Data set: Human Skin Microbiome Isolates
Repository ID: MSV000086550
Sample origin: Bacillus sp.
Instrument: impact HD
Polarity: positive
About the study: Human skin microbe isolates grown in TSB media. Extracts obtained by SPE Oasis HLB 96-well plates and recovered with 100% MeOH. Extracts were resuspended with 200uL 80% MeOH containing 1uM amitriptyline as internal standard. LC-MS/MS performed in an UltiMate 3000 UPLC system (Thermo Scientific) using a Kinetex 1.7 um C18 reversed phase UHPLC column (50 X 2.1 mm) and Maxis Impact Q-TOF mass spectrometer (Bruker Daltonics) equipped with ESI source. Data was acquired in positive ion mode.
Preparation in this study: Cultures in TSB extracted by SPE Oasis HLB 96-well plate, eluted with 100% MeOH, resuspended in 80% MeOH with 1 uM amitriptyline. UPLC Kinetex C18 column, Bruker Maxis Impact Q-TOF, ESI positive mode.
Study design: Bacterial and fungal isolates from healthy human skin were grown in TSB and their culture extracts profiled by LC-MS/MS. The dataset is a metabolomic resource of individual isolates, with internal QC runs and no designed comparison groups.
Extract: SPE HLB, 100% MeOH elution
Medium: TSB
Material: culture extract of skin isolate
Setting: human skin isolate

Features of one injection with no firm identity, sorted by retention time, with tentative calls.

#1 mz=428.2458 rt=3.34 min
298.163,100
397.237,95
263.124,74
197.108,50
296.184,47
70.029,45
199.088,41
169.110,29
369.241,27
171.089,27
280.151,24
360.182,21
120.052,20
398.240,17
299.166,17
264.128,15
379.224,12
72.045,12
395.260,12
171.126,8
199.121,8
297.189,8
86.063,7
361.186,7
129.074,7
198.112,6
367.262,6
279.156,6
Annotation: Losses from the precursor: C5H8 to 360.182. Fragments with one fitting formula: 70.029 C3H4NO+. No formula scored well. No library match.

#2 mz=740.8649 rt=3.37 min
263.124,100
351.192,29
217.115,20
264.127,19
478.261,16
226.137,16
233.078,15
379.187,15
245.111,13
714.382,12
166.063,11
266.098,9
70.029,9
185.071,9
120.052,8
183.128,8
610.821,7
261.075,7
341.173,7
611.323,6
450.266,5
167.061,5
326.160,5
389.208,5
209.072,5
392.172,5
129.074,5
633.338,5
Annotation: Fragments with one fitting formula: 167.061 C11H7N2+, 70.029 C3H4NO+. No formula scored well. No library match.

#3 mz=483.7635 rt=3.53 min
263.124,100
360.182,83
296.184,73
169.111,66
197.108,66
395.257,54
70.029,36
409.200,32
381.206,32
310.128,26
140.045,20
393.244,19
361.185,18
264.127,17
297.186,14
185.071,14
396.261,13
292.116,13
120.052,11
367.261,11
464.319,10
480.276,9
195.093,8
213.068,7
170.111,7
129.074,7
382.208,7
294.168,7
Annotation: Fragments with one fitting formula: 140.045 C5H6N3O2+, 70.029 C3H4NO+. No formula scored well. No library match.

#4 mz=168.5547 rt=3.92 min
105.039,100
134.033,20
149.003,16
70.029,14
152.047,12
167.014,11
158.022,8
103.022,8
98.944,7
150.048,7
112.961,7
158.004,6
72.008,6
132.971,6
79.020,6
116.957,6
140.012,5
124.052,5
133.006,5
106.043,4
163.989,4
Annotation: No formula scored well. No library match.

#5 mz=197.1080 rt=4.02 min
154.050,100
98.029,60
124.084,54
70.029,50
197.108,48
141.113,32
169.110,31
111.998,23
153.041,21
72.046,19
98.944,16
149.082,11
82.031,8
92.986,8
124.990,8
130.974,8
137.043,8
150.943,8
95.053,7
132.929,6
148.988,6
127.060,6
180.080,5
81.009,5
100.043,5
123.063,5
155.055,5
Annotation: No formula scored well. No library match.

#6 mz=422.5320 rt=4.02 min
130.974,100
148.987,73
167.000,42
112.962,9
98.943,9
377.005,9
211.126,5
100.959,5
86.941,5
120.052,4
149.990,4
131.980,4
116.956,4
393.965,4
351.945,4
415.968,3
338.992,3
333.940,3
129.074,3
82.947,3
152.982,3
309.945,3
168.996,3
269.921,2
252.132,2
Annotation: Likely inorganic or metal-containing ion.

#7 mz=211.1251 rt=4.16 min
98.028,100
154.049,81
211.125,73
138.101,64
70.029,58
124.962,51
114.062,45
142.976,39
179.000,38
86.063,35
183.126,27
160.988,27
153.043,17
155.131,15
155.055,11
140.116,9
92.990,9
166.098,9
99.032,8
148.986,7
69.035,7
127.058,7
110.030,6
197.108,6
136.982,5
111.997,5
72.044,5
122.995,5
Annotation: No formula scored well. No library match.

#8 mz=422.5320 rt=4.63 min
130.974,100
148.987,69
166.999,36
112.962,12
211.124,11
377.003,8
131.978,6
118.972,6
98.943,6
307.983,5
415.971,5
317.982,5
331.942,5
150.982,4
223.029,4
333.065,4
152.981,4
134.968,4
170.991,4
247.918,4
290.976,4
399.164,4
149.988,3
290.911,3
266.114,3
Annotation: Likely inorganic or metal-containing ion.

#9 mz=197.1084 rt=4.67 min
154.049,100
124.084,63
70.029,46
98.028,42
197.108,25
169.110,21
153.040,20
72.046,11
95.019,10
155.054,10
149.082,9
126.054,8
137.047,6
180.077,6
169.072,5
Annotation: No formula scored well. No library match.

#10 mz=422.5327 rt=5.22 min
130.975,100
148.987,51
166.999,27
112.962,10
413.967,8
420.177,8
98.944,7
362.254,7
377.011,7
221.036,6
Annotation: Likely inorganic or metal-containing ion.

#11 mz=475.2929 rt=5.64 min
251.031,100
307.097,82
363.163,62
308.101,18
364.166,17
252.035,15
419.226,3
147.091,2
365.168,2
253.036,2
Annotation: Tentative composition C26H35N8O+. This ion alone may not settle the call. Much of the strong signal is not assigned to this ion.

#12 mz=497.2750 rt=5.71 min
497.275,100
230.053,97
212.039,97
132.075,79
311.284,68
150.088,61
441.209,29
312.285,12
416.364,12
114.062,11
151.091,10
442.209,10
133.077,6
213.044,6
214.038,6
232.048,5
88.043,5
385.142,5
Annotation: Tentative composition C26H34N8NaO+. This scan alone may not settle the call. Much of the strong signal is not assigned to this ion.

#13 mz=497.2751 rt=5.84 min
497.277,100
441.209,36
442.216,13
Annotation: Tentative composition C27H37N4O5+. This scan alone may not settle the call.

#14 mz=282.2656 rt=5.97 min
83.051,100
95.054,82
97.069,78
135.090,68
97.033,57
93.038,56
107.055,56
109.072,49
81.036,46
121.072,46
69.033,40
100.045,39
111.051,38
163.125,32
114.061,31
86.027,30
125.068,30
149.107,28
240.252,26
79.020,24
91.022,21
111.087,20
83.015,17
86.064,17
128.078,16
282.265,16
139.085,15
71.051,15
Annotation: Fragments with one fitting formula: 69.033 C4H5O+. No formula scored well. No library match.

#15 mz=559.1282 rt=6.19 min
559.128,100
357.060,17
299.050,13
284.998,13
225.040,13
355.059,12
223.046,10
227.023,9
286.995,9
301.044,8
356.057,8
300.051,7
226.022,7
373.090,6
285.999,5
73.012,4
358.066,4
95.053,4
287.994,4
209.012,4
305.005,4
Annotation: Tentative composition C26H25ClN6NaO3S+. This scan alone may not settle the call.
Ranked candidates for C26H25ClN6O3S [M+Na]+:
0.08 N#CCCN(C1CCCC1)S(=O)(=O)c1ccc(Nc2ncc3c(n2)-c2ccc(Cl)cc2NC(=O)C3)cc1
0.03 [C-]#[N+]CCN(C1CCCC1)S(=O)(=O)c1ccc(Nc2ncc3c(n2)-c2ccc(Cl)cc2NC(=O)C3)cc1
0.89 something else
Assigned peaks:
559.128 C26H25ClN6NaO3S+ precursor
226.022 C9H5N3NaO3+
223.046 C6H9ClN6Na+

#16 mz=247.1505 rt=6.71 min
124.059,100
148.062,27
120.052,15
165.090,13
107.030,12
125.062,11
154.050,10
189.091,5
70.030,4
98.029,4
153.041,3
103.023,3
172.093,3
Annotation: No formula scored well. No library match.

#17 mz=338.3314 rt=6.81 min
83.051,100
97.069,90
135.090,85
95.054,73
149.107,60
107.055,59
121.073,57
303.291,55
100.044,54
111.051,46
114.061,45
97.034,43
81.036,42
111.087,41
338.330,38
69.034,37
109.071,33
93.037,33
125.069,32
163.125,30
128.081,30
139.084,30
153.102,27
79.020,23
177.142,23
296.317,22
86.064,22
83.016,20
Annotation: Fragments with one fitting formula: 69.034 C4H5O+. No formula scored well. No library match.

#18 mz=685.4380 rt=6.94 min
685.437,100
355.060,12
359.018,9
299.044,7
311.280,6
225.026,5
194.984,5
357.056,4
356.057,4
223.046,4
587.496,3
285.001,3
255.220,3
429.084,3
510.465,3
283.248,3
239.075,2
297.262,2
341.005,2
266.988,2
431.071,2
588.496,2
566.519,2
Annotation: Ion formula C42H63NaO4P+; adduct and structure open. This ion alone may not settle the call.

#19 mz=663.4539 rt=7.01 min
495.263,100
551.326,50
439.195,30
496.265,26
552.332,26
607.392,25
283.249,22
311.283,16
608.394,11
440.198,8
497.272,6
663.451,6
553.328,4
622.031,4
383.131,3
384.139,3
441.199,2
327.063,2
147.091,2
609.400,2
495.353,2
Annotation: Ion formula C42H64O4P+; adduct and structure open. This scan alone may not settle the call.
